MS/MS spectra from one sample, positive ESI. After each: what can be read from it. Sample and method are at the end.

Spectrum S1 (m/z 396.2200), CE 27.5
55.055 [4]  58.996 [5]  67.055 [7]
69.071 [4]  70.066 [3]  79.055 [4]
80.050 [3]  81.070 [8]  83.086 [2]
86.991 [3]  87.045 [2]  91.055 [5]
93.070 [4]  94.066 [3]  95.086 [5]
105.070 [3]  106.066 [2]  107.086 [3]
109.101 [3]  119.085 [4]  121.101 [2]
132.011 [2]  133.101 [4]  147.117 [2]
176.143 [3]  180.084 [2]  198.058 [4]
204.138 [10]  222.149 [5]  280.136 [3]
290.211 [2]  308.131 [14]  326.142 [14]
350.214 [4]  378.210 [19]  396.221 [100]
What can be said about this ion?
Formula candidates: C21H34NO4S+ 0.83. If C21H34NO4S+: assigned ions: 378.210 C21H32NO3S+, 326.142 C16H24NO4S+, 308.131 C16H22NO3S+, 290.211 C18H28NO2+, 280.136 C15H22NO2S+, 222.149 C13H20NO2+, 204.138 C13H18NO+, 198.058 C9H12NO2S+, 180.084 C10H14NS+, 176.143 C12H18N+, 147.117 C11H15+, 133.101 C10H13+, 132.011 C4H6NO2S+, 121.101 C9H13+, 119.085 C9H11+, 109.101 C8H13+, 107.086 C8H11+, 106.066 C7H8N+, 105.070 C8H9+, 95.086 C7H11+, 94.066 C6H8N+, 93.070 C7H9+, 91.055 C7H7+, 87.045 C4H7O2+, 86.991 C3H3OS+, 83.086 C6H11+, 81.070 C6H9+, 80.050 C5H6N+, 79.055 C6H7+, 70.066 C4H8N+, 69.071 C5H9+, 67.055 C5H7+, 58.996 C2H3S+, 55.055 C4H7+. Neutral losses: H2O to 378.210.

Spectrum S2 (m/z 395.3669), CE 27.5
55.055 [18] [C4H7+]  57.071 [22] [C4H9+]  67.055 [32] [C5H7+]
69.071 [33] [C5H9+]  71.086 [18] [C5H11+]  79.055 [20] [C6H7+]
81.070 [64] [C6H9+]  83.086 [14] [C6H11+]  85.102 [9] [C6H13+]
91.055 [31] [C7H7+]  93.070 [23] [C7H9+]  95.086 [44] [C7H11+]
97.102 [13] [C7H13+]  105.070 [50] [C8H9+]  107.086 [21] [C8H11+]
109.101 [23] [C8H13+]  111.117 [7] [C8H15+]  117.070 [22] [C9H9+]
119.086 [18] [C9H11+]  121.101 [13] [C9H13+]  123.117 [7] [C9H15+]
131.086 [27] [C10H11+]  133.101 [38] [C10H13+]  135.117 [8] [C10H15+]
143.085 [9]  145.101 [58] [C11H13+]  147.117 [26] [C11H15+]
157.102 [15] [C12H13+]  159.117 [44] [C12H15+]  161.132 [11] [C12H17+]
171.117 [9] [C13H15+]  173.132 [11] [C13H17+]  185.133 [7] [C14H17+]
199.148 [9] [C15H19+ (C14H28 lost)]  213.164 [8] [C16H21+ (C13H26 lost)]  395.367 [100] [C29H47+ precursor]
Annotation?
Ion C29H47+, likely [M+H-2H2O]+ of C29H50O2; structure open.

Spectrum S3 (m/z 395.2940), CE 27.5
55.055 [11] [C4H7+]  67.055 [23] [C5H7+]  69.034 [17] [C4H5O+]
69.071 [13] [C5H9+]  79.055 [19] [C6H7+]  81.070 [40] [C6H9+]
86.061 [74]  91.055 [22] [C7H7+]  93.070 [33] [C7H9+]
95.086 [42] [C7H11+]  105.070 [38] [C8H9+]  107.086 [30] [C8H11+]
109.102 [20] [C8H13+]  117.070 [11] [C9H9+]  119.086 [40] [C9H11+]
121.101 [17] [C9H13+]  131.086 [29] [C10H11+]  133.101 [33] [C10H13+]
135.117 [13] [C10H15+]  143.086 [14] [C11H11+]  145.101 [31] [C11H13+]
147.117 [26] [C11H15+]  157.101 [19] [C12H13+]  159.117 [28] [C12H15+]
161.133 [14] [C12H17+]  171.117 [12] [C13H15+]  173.132 [15] [C13H17+]
175.148 [10] [C13H19+]  185.132 [12] [C14H17+]  187.148 [20] [C14H19+]
189.164 [9] [C14H21+]  193.049 [10]  194.053 [9]
201.164 [26] [C15H21+ (C12H18O2 lost)]  253.196 [11] [C19H25+ (C8H14O2 lost)]  395.297 [100] [C27H39O2+ precursor]
Identity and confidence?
The ion is C27H39O2+. Likely class: Steroids and steroid derivatives.

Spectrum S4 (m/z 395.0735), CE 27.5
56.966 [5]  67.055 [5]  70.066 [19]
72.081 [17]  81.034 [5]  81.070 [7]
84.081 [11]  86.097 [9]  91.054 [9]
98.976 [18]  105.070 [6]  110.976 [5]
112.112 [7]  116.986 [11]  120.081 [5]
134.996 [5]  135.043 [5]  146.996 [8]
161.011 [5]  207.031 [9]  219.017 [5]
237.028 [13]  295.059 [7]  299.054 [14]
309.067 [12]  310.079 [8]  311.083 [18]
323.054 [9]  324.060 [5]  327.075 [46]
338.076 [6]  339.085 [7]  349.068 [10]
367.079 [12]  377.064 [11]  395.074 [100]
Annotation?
Neutral losses: H2O to 377.064, CO to 367.079, CH2O2 to 349.068. Fragments with one fitting formula: 120.081 C8H10N+, 105.070 C8H9+, 91.054 C7H7+, 86.097 C5H12N+, 84.081 C5H10N+, 81.070 C6H9+, 81.034 C5H5O+, 67.055 C5H7+.

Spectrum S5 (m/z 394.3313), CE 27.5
67.055 [10] [C5H7+]  69.070 [3]  79.055 [3]
81.071 [9] [C6H9+]  83.086 [2]  86.097 [100] [C5H12N+]
91.055 [2]  93.070 [3]  95.086 [8] [C7H11+]
109.102 [3]  132.102 [52] [C6H14NO2+]  348.326 [5] [C23H42NO+ (CH2O2 lost)]
394.334 [3] [C24H44NO3+ precursor]
Best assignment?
A weak lead: FA 18:2 amide of leucine, C24H43NO3, [M+H]+.

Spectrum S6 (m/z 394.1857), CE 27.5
55.055 [4] [C4H7+]  69.071 [13] [C5H9+]  70.066 [26]
72.082 [12]  84.081 [10]  86.097 [77]
88.040 [13]  91.054 [8] [C7H7+]  93.070 [5] [C7H9+]
110.072 [7]  119.050 [6] [C8H7O+]  120.081 [50]
129.102 [8]  131.049 [5] [C9H7O+]  137.023 [5] [C7H5O3+]
137.060 [15] [C8H9O2+]  141.102 [16]  147.044 [8] [C9H7O2+]
156.102 [19] [C8H14NO2+]  161.059 [5]  166.086 [11] [C9H12NO2+]
175.077 [5]  188.083 [5]  201.123 [100]
229.118 [11]  323.055 [6]  324.062 [12]
337.071 [6]  338.078 [6]  367.080 [16]
Which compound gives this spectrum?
Tentative composition C20H28NO7+. The call may need more than this one scan.

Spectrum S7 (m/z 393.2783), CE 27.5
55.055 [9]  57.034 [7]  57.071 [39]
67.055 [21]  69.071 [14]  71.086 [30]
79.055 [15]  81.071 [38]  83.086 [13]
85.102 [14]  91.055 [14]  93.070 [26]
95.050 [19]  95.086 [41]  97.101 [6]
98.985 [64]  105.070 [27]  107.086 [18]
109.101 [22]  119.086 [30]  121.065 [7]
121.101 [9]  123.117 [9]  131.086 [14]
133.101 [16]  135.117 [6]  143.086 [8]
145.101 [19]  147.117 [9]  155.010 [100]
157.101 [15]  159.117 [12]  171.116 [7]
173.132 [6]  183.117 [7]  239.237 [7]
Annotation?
Fragments with one fitting formula: 157.101 C12H13+, 147.117 C11H15+, 145.101 C11H13+, 143.086 C11H11+, 135.117 C10H15+, 133.101 C10H13+, 131.086 C10H11+, 123.117 C9H15+, 121.101 C9H13+, 121.065 C8H9O+, 119.086 C9H11+, 109.101 C8H13+, 107.086 C8H11+, 105.070 C8H9+, 97.101 C7H13+, 95.086 C7H11+, 95.050 C6H7O+, 93.070 C7H9+, 91.055 C7H7+, 85.102 C6H13+, 83.086 C6H11+, 81.071 C6H9+, 79.055 C6H7+.

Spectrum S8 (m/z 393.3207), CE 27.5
55.055 [6] [C4H7+]  57.071 [100] [C4H9+]  59.050 [19] [C3H7O+]
67.055 [4]  69.071 [6] [C5H9+]  69.927 [8]
71.086 [94] [C5H11+]  79.055 [2]  81.070 [7] [C6H9+]
83.086 [6] [C6H11+]  85.102 [88] [C6H13+]  89.060 [53]
91.055 [5] [C7H7+]  93.070 [4] [C7H9+]  95.050 [3]
95.086 [6] [C7H11+]  98.984 [8]  99.117 [9] [C7H15+]
103.076 [4] [C5H11O2+]  105.070 [5] [C8H9+]  107.071 [4]
107.086 [5] [C8H11+]  109.101 [4]  119.086 [5] [C9H11+]
131.086 [2]  133.086 [18]  133.101 [2]
141.163 [3]  145.101 [5] [C11H13+]  155.010 [9]
157.101 [2]  159.117 [2]  169.025 [2]
177.112 [7]  195.123 [16] [C8H19O5+ (C13H26O lost)]  199.205 [3]
Which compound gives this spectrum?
[M+H]+ of C21H44O6; a weak lead is 2-[2-[2-[2-(2-undecoxyethoxy)ethoxy]ethoxy]ethoxy]ethanol, CCCCCCCCCCCOCCOCCOCCOCCOCCO or something close to it.
Candidates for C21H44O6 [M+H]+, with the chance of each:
- 2-[2-[2-[2-(2-undecoxyethoxy)ethoxy]ethoxy]ethoxy]ethanol, CCCCCCCCCCCOCCOCCOCCOCCOCCO: 66%
- not listed: 34%

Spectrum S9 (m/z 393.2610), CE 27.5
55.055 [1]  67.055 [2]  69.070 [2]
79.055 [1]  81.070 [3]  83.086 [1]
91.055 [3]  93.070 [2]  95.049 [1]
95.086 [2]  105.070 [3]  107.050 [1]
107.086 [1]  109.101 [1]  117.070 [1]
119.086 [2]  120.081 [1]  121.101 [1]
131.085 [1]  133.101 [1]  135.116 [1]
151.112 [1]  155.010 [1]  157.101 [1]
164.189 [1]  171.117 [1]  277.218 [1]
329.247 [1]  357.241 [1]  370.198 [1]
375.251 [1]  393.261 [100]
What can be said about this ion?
Formula candidates: C21H38NaO5+ 0.09. Neutral losses: H2O to 375.251, 2 H2O to 357.241. Fragments with one fitting formula: 171.117 C13H15+, 157.101 C12H13+, 151.112 C10H15O+, 133.101 C10H13+, 131.085 C10H11+, 120.081 C8H10N+, 119.086 C9H11+, 117.070 C9H9+, 109.101 C8H13+, 107.086 C8H11+, 107.050 C7H7O+, 105.070 C8H9+, 95.086 C7H11+, 95.049 C6H7O+, 93.070 C7H9+, 91.055 C7H7+, 83.086 C6H11+, 81.070 C6H9+, 79.055 C6H7+, 69.070 C5H9+, 67.055 C5H7+.

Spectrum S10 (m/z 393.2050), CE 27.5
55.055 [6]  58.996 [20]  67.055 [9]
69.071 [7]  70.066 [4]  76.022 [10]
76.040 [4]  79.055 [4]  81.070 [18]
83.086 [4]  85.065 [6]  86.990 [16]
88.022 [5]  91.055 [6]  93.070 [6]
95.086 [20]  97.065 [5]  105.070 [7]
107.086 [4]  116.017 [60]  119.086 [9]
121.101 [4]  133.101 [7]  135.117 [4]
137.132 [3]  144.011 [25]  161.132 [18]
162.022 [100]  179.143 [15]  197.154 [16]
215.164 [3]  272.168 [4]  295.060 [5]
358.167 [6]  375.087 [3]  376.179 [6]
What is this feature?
Formula candidates: C17H33N2O6S+ 0.88. The first would be C17H32N2O6S as [M+H]+. If C17H33N2O6S+: peaks explained: 376.179 C17H30NO6S+, 197.154 C12H21O2+, 179.143 C12H19O+, 162.022 C5H8NO3S+, 161.132 C12H17+, 144.011 C5H6NO2S+, 133.101 C10H13+, 119.086 C9H11+, 116.017 C4H6NOS+, 107.086 C8H11+, 105.070 C8H9+, 97.065 C6H9O+, 95.086 C7H11+, 93.070 C7H9+, 91.055 C7H7+, 88.022 C3H6NS+, 86.990 C3H3OS+, 85.065 C5H9O+, 81.070 C6H9+, 76.040 C2H6NO2+, 76.022 C2H6NS+, 69.071 C5H9+, 67.055 C5H7+, 58.996 C2H3S+, 55.055 C4H7+.

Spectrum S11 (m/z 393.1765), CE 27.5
54.035 [3] [C3H4N+]  69.034 [4] [C4H5O+]  70.066 [2]
81.045 [69] [C4H5N2+]  82.053 [2]  85.029 [4] [C4H5O2+]
97.029 [2]  98.976 [2]  110.060 [17] [C6H8NO+]
116.986 [2]  122.071 [72] [C6H8N3+]  123.079 [42] [C6H9N3+•]
144.048 [3]  145.051 [3]  147.043 [2]
214.097 [3]  231.124 [62] [C12H15N4O+ (C6H10O5 lost)]  232.127 [2]
247.042 [2]  393.176 [100] [C18H25N4O6+ precursor]
What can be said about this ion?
Tentative composition C18H25N4O6+.

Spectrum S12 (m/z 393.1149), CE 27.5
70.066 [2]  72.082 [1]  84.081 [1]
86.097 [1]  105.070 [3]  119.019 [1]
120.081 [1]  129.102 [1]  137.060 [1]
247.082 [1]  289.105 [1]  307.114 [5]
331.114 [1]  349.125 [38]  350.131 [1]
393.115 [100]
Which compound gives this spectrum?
Neutral losses: CO2 to 349.125. Fragments with one fitting formula: 105.070 C8H9+.

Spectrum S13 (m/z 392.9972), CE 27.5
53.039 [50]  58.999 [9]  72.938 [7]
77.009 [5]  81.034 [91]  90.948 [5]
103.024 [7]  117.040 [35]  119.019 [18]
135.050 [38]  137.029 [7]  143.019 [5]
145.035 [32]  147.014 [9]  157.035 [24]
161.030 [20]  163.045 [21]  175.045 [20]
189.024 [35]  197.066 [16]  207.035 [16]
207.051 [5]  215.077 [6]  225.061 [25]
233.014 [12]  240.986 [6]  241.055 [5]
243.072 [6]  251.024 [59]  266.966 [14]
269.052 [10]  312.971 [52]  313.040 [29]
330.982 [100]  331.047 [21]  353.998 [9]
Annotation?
Neutral losses: SO3 to 313.040. Fragments with one fitting formula: 81.034 C5H5O+.

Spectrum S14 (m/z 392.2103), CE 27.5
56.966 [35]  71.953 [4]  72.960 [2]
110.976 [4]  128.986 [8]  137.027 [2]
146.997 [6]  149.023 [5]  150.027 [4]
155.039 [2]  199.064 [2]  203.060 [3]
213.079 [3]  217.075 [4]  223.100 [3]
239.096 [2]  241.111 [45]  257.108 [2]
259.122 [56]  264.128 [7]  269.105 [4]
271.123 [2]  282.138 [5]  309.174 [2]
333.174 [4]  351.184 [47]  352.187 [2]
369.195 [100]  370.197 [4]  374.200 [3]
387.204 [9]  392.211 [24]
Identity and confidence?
Likely calcium adduct ion: CaC17H37N2O3Cl+.

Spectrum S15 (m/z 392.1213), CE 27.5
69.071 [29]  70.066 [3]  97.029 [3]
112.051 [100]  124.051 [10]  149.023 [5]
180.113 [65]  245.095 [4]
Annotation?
Formula candidates: C14H23N3O8P+ 0.16; C19H17F3N3O3+ 0.09. Fragments with one fitting formula: 124.051 C5H6N3O+, 112.051 C4H6N3O+.

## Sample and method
Organism listed for the study: Passiflora edulis
Acquired on: Q Exactive
Title: Reference metabolome of Passiflora edulis, several tissues, redundant spectra removed
